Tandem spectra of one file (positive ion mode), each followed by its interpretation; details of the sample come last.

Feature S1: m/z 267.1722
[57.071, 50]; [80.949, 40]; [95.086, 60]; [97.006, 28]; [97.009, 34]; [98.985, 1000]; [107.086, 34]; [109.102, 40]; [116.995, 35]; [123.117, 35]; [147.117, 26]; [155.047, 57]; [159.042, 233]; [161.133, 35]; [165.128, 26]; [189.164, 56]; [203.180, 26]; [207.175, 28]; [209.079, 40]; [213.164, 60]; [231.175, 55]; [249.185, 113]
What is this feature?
[M+H]+ of C12H27O4P; probably Tributyl phosphate, CCCCOP(=O)(OCCCC)OCCCC or a near isomer. The spectrum may be mixed. Observed at 546 s. CE 27.5.
Peak formulas, by exact mass: 155.047: C4H12O4P+; 98.985: H4O4P+; 95.086: C7H11+; 57.071: C4H9+
Structure candidates for C12H27O4P [M+H]+, most likely first: Tributyl phosphate, CCCCOP(=O)(OCCCC)OCCCC 38%; Triisobutyl phosphate, CC(C)COP(=O)(OCC(C)C)OCC(C)C 4%; none of these 58%

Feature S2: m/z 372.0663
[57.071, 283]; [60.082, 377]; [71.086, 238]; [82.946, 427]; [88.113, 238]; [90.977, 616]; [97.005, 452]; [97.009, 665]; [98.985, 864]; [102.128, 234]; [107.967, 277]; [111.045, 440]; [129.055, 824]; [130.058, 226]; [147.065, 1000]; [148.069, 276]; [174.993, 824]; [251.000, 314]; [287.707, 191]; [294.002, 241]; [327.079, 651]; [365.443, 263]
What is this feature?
Small ions: 129.055 C6H9O3+, 111.045 C6H7O2+, 102.128 C6H16N+, 88.113 C5H14N+. The spectrum may be mixed. Observed at 545 s. CE 27.5.

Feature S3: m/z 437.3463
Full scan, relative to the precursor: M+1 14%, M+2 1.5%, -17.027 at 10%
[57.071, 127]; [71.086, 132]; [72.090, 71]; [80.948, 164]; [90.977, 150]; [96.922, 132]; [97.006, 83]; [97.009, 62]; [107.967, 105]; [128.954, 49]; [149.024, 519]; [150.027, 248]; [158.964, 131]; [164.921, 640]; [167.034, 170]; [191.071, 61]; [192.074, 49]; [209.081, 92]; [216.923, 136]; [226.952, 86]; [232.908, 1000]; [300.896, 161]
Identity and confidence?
Ion formula C26H46NO4+; adduct and structure open. What was isolated is the M+1 isotope of that ion. Observed at 547 s. CE 27.5.

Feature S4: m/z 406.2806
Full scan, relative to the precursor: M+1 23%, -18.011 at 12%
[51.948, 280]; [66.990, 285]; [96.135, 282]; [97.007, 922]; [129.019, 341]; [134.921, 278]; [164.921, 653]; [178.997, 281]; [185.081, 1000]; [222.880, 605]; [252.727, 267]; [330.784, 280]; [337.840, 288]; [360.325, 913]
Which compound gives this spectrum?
Best ion formula, uncertain: C20H40NO7+. The call may need more than this one scan. Some main peaks are unassigned, so the spectrum may be mixed. Observed at 549 s. CE 27.5.

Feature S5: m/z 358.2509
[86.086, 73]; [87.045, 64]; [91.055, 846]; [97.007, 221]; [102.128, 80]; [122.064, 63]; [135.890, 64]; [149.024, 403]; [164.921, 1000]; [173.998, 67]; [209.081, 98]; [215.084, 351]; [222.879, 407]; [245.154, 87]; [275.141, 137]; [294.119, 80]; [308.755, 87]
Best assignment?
Small ions: 102.128 C6H16N+, 91.055 C7H7+. Often a marker: 91.055 (benzyl or tropylium); isomers are possible. The spectrum may be mixed. Observed at 548 s. CE 27.5.

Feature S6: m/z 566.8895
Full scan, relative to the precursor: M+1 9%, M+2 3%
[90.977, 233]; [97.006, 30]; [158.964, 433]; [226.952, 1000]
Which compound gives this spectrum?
Likely inorganic or metal-containing ion. Observed at 547 s. CE 27.5.

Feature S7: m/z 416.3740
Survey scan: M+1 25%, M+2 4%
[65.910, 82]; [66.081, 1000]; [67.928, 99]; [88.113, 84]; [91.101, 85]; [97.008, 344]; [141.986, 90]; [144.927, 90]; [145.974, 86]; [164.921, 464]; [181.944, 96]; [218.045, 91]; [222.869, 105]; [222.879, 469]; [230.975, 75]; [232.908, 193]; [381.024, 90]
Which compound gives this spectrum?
Best ion formula, uncertain: C24H50NO4+. This scan alone may not settle the call. Some main peaks are unassigned, so the spectrum may be mixed. Observed at 548 s. CE 27.5.

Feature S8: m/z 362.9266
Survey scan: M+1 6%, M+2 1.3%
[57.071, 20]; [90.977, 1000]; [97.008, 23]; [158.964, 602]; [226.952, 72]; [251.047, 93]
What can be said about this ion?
Probably not a sample metabolite as such: salt cluster ion, C5H5O10Na6+. Observed at 547 s. CE 27.5.

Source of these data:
Organism: Homo sapiens
Acquired on: Thermo Q Exactive Orbitrap
Study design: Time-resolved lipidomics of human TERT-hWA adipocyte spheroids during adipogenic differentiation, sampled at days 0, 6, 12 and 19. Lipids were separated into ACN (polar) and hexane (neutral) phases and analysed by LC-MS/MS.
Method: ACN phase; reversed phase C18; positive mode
Material: Adipocyte spheroids
Time: day 0
Extract: ACN phase
Treatment: adipogenic differentiation cocktail
Strain: TERT-hWA
Title: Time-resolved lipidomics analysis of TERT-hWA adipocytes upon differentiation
